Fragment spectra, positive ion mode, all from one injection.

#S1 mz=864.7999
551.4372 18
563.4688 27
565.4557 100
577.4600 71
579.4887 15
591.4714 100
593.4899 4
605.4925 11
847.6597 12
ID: Composition C54H106NO6+; not identified further. A better scan would help confirm this. Some main peaks are unassigned, so the spectrum may be mixed. Retention time: 1700 s.

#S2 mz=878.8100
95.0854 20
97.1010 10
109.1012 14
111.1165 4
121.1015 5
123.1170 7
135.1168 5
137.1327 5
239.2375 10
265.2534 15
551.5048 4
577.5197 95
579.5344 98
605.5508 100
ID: Best ion formula, uncertain: C55H106NO6+. Retention time: 1699 s.

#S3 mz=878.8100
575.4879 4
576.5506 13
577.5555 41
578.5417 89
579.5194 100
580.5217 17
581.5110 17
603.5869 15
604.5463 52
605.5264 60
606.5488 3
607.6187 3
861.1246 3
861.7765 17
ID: Composition C55H106NO6+; not identified further. The selected precursor is its M+2 isotope peak. Retention time: 1689 s.

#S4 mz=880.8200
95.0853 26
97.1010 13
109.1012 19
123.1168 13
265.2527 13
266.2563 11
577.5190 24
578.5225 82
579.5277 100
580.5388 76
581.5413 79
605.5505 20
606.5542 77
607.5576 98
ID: Best ion formula, uncertain: C55H108NO6+. The selected precursor is its M+2 isotope peak. Retention time: 1701 s.

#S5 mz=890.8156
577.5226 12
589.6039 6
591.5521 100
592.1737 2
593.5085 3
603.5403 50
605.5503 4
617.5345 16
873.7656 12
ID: Composition C56H108NO6+; not identified further. Retention time: 1687 s.

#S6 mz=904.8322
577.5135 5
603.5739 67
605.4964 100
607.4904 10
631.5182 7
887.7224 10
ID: Best ion formula, uncertain: C57H110NO6+. A better scan would help confirm this. Retention time: 1709 s.

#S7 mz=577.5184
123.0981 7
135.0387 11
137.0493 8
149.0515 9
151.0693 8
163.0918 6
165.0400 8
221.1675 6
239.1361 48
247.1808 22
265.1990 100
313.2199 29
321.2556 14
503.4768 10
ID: Composition C37H69O4+; not identified further. A better scan would help confirm this. Some main peaks are unassigned, so the spectrum may be mixed. Retention time: 1683 s.

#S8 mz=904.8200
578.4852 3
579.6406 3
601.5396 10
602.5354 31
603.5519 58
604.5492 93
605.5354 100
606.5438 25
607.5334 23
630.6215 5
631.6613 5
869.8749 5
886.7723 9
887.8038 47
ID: Best ion formula, uncertain: C57H108NO6+. The selected precursor is its M+2 isotope peak. Estimated probability 0.71. Retention time: 1682 s.

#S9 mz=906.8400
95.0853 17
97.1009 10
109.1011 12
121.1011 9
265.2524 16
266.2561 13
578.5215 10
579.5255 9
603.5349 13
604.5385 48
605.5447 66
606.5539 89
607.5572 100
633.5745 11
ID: Best ion formula, uncertain: C57H110NO6+. The selected precursor is its M+2 isotope peak. Retention time: 1701 s.

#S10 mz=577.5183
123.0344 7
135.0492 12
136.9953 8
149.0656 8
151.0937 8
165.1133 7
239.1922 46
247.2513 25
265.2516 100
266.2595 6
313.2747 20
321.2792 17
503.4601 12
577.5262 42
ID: Best ion formula, uncertain: C37H69O4+. Estimated probability 0.80. Retention time: 1674 s.
Peak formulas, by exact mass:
  265.2516 = C18H33O+
  313.2747 = C19H37O3+
  321.2792 = C21H37O2+

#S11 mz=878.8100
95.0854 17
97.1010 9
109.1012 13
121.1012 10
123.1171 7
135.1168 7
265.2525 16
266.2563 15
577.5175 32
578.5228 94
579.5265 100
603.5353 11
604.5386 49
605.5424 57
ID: Best ion formula, uncertain: C55H106NO6+. The selected precursor is its M+2 isotope peak. Retention time: 1680 s.

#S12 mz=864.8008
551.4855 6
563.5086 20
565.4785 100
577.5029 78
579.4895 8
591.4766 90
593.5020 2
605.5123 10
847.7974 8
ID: Best ion formula, uncertain: C54H106NO6+. Retention time: 1690 s.

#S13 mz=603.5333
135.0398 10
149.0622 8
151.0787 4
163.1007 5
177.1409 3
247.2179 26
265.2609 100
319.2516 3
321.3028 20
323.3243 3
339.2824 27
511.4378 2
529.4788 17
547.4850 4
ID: Best ion formula, uncertain: C39H71O4+. A better scan would help confirm this. Some main peaks are unassigned, so the spectrum may be mixed. Retention time: 1676 s.

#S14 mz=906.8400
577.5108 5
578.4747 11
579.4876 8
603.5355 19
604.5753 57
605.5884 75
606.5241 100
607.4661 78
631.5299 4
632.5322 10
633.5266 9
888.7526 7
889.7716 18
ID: Best ion formula, uncertain: C57H110NO6+. Retention time: 1701 s.

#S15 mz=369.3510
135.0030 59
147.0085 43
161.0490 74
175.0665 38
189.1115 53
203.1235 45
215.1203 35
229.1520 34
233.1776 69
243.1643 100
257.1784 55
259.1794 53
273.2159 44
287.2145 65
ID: Composition C27H45+; not identified further. A better scan would help confirm this. Some main peaks are unassigned, so the spectrum may be mixed. Retention time: 1696 s.

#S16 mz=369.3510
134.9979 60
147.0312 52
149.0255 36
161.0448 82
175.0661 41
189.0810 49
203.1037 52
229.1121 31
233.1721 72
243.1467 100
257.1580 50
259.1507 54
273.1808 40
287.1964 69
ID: Composition C27H45+; not identified further. A better scan would help confirm this. Some main peaks are unassigned, so the spectrum may be mixed. Retention time: 1706 s.

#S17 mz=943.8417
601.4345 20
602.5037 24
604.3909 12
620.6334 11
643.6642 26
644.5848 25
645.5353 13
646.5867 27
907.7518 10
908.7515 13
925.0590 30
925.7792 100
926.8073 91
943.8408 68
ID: Best ion formula, uncertain: C59H111N2O6+. This ion alone may not settle the call. Retention time: 1687 s.

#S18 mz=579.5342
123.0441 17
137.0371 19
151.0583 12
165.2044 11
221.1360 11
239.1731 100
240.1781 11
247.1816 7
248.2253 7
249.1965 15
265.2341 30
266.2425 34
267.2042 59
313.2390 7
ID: Composition C37H71O4+; not identified further. A better scan would help confirm this. Retention time: 1706 s.

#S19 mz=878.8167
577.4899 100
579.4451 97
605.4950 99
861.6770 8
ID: Best ion formula, uncertain: C55H108NO6+. Some main peaks are unassigned, so the spectrum may be mixed. Retention time: 1709 s.

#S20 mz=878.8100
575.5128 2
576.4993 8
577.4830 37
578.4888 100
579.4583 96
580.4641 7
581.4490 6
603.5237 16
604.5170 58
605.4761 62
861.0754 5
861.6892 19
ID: Best ion formula, uncertain: C55H106NO6+. The selected precursor is its M+2 isotope peak. Retention time: 1680 s.

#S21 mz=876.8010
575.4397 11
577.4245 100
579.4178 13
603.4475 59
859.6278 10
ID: Best ion formula, uncertain: C55H106NO6+. Some main peaks are unassigned, so the spectrum may be mixed. Retention time: 1684 s.

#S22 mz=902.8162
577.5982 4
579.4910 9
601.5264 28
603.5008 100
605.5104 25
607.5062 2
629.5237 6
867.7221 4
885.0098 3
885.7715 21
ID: Composition C57H108NO6+; not identified further. Likely class: Glycerolipids. A better scan would help confirm this. Estimated probability 0.98. Retention time: 1694 s.
Peak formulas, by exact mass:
  603.5008 = C38H67O5+

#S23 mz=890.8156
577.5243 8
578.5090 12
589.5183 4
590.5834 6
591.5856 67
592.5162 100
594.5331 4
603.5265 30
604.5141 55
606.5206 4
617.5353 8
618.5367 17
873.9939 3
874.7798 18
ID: Composition C56H108NO6+; not identified further. Some main peaks are unassigned, so the spectrum may be mixed. Retention time: 1687 s.

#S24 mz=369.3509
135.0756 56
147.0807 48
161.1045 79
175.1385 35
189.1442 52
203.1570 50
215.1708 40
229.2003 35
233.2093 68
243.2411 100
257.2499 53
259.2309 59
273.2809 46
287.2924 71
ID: Best ion formula, uncertain: C27H45+. A better scan would help confirm this. Some main peaks are unassigned, so the spectrum may be mixed. Retention time: 1686 s.

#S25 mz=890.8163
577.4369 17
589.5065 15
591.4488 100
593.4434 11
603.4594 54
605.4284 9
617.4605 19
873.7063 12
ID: Composition C56H108NO6+; not identified further. A better scan would help confirm this. Some main peaks are unassigned, so the spectrum may be mixed. Retention time: 1696 s.

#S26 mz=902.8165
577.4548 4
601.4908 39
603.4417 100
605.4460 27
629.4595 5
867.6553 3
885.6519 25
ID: Best ion formula, uncertain: C57H108NO6+. A better scan would help confirm this. Some main peaks are unassigned, so the spectrum may be mixed. Retention time: 1685 s.

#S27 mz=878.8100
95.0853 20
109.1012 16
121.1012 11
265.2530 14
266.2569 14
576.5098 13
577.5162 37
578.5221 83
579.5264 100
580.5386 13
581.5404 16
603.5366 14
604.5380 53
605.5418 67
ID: Best ion formula, uncertain: C55H106NO6+. The selected precursor is its M+2 isotope peak. Retention time: 1689 s.

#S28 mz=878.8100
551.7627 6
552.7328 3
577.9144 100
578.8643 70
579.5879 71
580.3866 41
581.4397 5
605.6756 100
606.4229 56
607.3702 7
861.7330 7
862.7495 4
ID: Best ion formula, uncertain: C55H106NO6+. The selected precursor is its M+2 isotope peak. Retention time: 1699 s.

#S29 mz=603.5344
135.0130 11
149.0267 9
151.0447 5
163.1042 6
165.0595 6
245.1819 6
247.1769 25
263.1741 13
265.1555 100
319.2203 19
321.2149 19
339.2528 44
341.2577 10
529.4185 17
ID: Composition C39H71O4+; not identified further. A better scan would help confirm this. Some main peaks are unassigned, so the spectrum may be mixed. Retention time: 1685 s.

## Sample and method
MS platform: LTQ Velos ETD
Study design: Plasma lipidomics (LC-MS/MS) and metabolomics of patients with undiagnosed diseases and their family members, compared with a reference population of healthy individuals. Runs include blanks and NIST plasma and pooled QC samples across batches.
Method: LC-MS/MS lipidomics, positive mode
Run type: pooled QC
Project: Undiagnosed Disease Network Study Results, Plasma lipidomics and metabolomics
